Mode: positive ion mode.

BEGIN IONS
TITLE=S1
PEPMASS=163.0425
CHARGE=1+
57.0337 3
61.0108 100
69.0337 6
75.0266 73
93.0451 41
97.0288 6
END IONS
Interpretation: Ion C6H11O3S+, likely [M+H]+ of C6H10O3S; structure open. (p = 0.72). It comes off at 1.2 min.
Possible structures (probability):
- 0.39 5-methylsulfanyl-3-oxopentanoic acid, CSCCC(=O)CC(=O)O as [M+H]+
- 0.08 S5-methyl-5-thio-ribose, CSCC1OC(O)C(O)C1O as [M+H-H2O]+
- 0.05 1,2-dihydroxy-5-(methylthio)pent-1-en-3-one, CSCCC(=O)C(O)=CO as [M+H]+
- 0.48 none of these

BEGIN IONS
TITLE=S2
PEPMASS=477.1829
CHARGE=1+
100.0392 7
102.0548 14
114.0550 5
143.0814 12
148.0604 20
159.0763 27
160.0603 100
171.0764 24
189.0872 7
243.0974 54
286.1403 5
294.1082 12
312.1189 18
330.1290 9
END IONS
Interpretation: Ion C18H29N4O11+, likely [M+H]+ of C18H28N4O11; structure open. (p = 0.78). It comes off at 1.2 min.

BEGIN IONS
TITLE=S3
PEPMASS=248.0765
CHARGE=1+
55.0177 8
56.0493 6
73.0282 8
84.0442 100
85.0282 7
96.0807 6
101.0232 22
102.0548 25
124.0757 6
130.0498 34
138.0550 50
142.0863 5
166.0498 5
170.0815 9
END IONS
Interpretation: Fragment formulas: 138.0550 C7H8NO2+, 130.0498 C5H8NO3+, 84.0442 C4H6NO+. Tentatively N(2)-Succinylglutamate, O=C(O)CCC(=O)NC(CCC(=O)O)C(=O)O (C9H13NO7, [M+H]+). Likely class: Carboxylic acids and derivatives. (p = 0.62). It comes off at 1.2 min.
Possible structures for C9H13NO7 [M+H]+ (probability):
- 0.62 N(2)-Succinylglutamate, O=C(O)CCC(=O)NC(CCC(=O)O)C(=O)O
- 0.38 none of these

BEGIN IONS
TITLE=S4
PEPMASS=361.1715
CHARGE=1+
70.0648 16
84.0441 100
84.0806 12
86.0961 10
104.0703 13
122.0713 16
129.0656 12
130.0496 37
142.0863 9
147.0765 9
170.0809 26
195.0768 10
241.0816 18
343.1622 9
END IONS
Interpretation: Ion C14H25N4O7+, likely [M+H]+ of C14H24N4O7; structure open. (p = 0.72). It comes off at 1.2 min.

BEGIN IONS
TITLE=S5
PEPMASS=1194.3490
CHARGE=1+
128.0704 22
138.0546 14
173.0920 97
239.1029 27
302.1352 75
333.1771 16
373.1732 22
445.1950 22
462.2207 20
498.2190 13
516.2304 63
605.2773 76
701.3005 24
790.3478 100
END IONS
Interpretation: Fragment formulas: 173.0920 C7H13N2O3+, 128.0704 C6H10NO2+. Tentatively CC(=O)NC1C(OP(=O)(O)OP(=O)(O)OCC2OC(n3ccc(=O)[nH]c3=O)C(O)C2O)OC(CO)C(O)C1OC(C)C(=O)NC(C)C(=O)NC(CCC(=O)NC(CCCC(N)C(=O)O)C(=O)NC(C)C(=O)NC(C)C(=O)O)C(=O)O or a related isomer (C41H65N9O28P2, [M+H]+). (p = 0.51). It comes off at 1.2 min.
Possible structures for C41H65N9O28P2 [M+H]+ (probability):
- 0.41 CC(=O)NC1C(OP(=O)(O)OP(=O)(O)OCC2OC(n3ccc(=O)[nH]c3=O)C(O)C2O)OC(CO)C(O)C1OC(C)C(=O)NC(C)C(=O)NC(CCC(=O)NC(CCCC(N)C(=O)O)C(=O)NC(C)C(=O)NC(C)C(=O)O)C(=O)O
- 0.07 CC(=O)NC1C(OP(=O)(O)OP(=O)(O)OCC2OC(n3ccc(=O)[nH]c3=O)C(O)C2O)OC(CO)C(O)C1OC(C)C(=O)NC(C)C(=O)NC(CCC(=O)O)C(=O)NC(CCCC(N)C(=O)O)C(=O)NC(C)C(=O)NC(C)C(=O)O
- 0.03 CC(=O)NC1C(OP(=O)(O)OP(=O)(O)OCC2OC(n3ccc(=O)[nH]c3=O)C(O)C2O)OC(CO)C(O)C1OC(C)C(=O)NC(C)C(=O)NC(CCC(=O)NC(CCCC(N)C(=O)NC(C)C(=O)NC(C)C(=O)O)C(=O)O)C(=O)O
- 0.49 none of these

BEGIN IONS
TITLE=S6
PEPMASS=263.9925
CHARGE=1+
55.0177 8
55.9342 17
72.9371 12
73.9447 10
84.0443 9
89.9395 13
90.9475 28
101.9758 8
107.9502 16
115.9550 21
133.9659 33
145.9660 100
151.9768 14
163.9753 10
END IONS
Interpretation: Likely inorganic or metal-containing ion. (p = 0.80). It comes off at 1.2 min.

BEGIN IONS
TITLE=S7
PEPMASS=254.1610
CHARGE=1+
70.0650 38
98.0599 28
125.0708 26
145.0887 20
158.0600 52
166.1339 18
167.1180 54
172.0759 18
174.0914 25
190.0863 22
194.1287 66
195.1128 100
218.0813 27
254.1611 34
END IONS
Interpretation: Peaks explained: 195.1128 C10H15N2O2+, 194.1287 C10H16N3O+, 167.1180 C9H15N2O+, 70.0650 C4H8N+. Ion C11H20N5O2+, likely [M+H]+ of C11H19N5O2; structure open. (p = 0.75). It comes off at 1.2 min.
Possible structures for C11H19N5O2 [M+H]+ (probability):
- 0.44 Verpacamide A, NC(N)=NCCCC1NC(=O)C2CCCN2C1=O
- 0.56 none of these

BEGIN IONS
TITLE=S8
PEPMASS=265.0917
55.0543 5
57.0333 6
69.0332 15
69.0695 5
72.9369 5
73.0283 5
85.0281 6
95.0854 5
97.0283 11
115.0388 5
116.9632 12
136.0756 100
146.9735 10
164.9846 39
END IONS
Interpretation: Fragments with one fitting formula: 136.0756 C8H10NO+, 115.0388 C5H7O3+, 97.0283 C5H5O2+, 85.0281 C4H5O2+, 73.0283 C3H5O2+, 69.0332 C4H5O+, 57.0333 C3H5O+. Formula: undetermined. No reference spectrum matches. It comes off at 1.2 min.

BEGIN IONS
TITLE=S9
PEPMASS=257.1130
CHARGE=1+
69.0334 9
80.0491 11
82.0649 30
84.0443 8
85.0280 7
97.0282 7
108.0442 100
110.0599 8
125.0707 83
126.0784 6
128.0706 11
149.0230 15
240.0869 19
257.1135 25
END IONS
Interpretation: Mass differences fit NH3 to 240.0869, C5H7NO3 to 128.0706, C5H8O4 to 125.0707. Tentatively 1-(beta-Ribofuranosyl)-1,4-dihydronicotinamide, NC(=O)C1=CN(C2OC(CO)C(O)C2O)C=CC1 (C11H16N2O5, [M+H]+). (p = 0.52). It comes off at 1.2 min.
Possible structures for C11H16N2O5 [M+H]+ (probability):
- 0.52 1-(beta-Ribofuranosyl)-1,4-dihydronicotinamide, NC(=O)C1=CN(C2OC(CO)C(O)C2O)C=CC1
- 0.48 none of these

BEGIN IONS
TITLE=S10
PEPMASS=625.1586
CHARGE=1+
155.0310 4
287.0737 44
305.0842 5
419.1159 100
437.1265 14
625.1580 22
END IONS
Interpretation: Fragments: 419.1159 C15H24NaO12+, 287.0737 C10H16NaO8+. Ion C22H34NaO19+, likely [M+Na]+ of C22H34O19; structure open. (p = 0.82). It comes off at 1.2 min.
Possible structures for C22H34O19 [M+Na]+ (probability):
- 0.46 Ribocitrin, O=C(O)CCC(CC(=O)O)(OC1OC(CO)C(OC2OC(CO)C(O)C2OC2OC(CO)C(O)C2O)C1O)C(=O)O
- 0.18 O=C(O)CCC(CC(=O)O)(OC1OC(CO)C(OC2OC(CO)C(O)C2O)C1OC1OC(CO)C(O)C1O)C(=O)O
- 0.36 none of these

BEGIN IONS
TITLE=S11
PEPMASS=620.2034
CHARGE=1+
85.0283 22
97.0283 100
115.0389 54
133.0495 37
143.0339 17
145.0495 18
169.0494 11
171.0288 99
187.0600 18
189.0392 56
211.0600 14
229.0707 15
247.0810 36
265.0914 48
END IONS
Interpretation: Ion C22H38NO19+, likely [M+NH4]+ of C22H34O19; structure open. Likely class: Organooxygen compounds. (p = 0.85). It comes off at 1.2 min.
Possible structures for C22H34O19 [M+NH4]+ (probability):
- 0.43 Ribocitrin, O=C(O)CCC(CC(=O)O)(OC1OC(CO)C(OC2OC(CO)C(O)C2OC2OC(CO)C(O)C2O)C1O)C(=O)O
- 0.11 O=C(O)CCC(CC(=O)O)(OC1OC(CO)C(OC2OC(CO)C(O)C2O)C1OC1OC(CO)C(O)C1O)C(=O)O
- 0.46 none of these

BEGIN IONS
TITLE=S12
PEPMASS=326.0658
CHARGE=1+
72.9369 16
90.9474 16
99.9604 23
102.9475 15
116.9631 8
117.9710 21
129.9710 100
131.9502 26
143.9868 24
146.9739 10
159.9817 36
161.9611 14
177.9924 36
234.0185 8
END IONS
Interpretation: Likely inorganic or metal-containing ion. (p = 0.80). It comes off at 1.3 min.

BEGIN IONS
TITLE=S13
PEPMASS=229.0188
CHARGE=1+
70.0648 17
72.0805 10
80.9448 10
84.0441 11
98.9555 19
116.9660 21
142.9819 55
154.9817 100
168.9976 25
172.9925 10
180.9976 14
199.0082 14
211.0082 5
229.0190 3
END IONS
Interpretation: Mass differences fit CH2O to 199.0082, C2H4O2 to 168.9976. Formula: undetermined. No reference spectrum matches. It comes off at 1.3 min.

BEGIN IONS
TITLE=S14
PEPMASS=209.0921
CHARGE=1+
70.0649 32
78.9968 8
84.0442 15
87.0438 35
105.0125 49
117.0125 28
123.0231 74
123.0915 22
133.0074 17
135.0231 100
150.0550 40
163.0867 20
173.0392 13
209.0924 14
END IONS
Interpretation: Mass differences fit CH2O2 to 163.0867, C3H2O3 to 123.0915. Ion formula C10H13N2O3+; adduct and structure open. A better scan would help confirm this. It comes off at 1.3 min.

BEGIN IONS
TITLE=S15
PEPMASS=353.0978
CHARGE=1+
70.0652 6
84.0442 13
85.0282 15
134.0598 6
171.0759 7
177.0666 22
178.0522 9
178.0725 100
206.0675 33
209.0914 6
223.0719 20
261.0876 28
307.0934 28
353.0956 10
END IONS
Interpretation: Best ion formula, uncertain: C15H17N2O8+. (p = 0.64). It comes off at 1.3 min.

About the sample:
Source: Amycolatopsis japonicum
Acquired on: Orbitrap ID-X
Preparation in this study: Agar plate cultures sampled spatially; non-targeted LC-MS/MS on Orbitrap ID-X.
Genotype: EDDS gene deletion mutant
Setting: agar plate
Title: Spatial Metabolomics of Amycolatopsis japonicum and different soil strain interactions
